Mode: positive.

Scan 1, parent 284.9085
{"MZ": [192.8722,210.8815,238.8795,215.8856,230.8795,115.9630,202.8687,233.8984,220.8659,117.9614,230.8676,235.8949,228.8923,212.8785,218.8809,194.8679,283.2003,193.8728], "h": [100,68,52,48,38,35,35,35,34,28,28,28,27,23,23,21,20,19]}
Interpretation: Reads as inorganic or metal-containing ion. Eluted at 938 s.

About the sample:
Organisms in the study include: Homo sapiens, Rattus norvegicus
Mass spectrometer: maXis
Preparation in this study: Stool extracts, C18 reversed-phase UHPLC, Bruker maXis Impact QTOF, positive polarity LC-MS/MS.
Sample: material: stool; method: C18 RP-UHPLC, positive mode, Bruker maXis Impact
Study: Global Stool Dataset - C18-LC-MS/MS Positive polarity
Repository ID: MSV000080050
